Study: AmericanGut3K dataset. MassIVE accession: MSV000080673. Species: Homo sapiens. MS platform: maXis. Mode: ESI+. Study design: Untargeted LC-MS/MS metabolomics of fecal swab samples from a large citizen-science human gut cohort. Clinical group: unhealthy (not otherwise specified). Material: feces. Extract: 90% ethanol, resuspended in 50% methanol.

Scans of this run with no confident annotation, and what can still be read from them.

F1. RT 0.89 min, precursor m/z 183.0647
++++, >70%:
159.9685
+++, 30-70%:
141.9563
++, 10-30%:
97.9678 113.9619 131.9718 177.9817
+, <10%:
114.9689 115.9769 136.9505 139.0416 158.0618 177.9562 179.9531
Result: Reads as inorganic or metal-containing ion.

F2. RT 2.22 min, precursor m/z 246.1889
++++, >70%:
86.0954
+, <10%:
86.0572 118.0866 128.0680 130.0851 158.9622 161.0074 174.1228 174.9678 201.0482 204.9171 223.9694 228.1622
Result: Ion formula probably C12H25N2O3+. The selected precursor is its M+1 isotope peak.

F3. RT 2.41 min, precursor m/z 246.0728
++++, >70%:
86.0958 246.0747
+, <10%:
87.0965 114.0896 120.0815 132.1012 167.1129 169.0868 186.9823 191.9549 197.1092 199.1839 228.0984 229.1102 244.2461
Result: Ion formula probably C11H13NNaO4+. This ion alone may not settle the call.

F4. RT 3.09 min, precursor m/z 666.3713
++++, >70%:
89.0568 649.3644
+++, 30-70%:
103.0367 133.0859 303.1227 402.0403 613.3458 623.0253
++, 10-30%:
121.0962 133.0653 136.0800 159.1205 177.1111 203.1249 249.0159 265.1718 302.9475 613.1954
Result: Ion formula probably C31H56NO14+. The call may need more than this one scan.

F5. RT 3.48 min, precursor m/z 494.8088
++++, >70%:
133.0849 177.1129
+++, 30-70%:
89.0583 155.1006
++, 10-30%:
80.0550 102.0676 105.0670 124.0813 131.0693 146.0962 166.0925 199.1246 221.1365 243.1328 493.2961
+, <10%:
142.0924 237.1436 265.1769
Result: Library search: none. No formula scored well. Low-mass fragments fit 146.0962 C10H12N+.

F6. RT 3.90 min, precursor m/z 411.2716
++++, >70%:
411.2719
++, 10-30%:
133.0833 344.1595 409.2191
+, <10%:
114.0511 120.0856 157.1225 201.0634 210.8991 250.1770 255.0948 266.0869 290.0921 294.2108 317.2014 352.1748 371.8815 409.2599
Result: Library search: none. No formula scored well. Low-mass fragments fit 157.1225 C9H17O2+.

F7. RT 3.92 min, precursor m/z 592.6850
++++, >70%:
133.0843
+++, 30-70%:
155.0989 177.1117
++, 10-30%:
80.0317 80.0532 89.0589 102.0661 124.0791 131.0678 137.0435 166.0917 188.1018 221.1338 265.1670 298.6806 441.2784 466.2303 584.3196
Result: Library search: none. No formula scored well. Low-mass fragments fit 89.0589 C4H9O2+.

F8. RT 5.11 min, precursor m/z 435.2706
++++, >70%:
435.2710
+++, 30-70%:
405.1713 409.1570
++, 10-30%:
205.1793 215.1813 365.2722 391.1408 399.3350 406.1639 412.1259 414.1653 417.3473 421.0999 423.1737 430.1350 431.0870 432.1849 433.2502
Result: Ion formula probably C23H40NaO6+. The call may need more than this one scan. Some main peaks are unassigned, so the spectrum may be mixed.
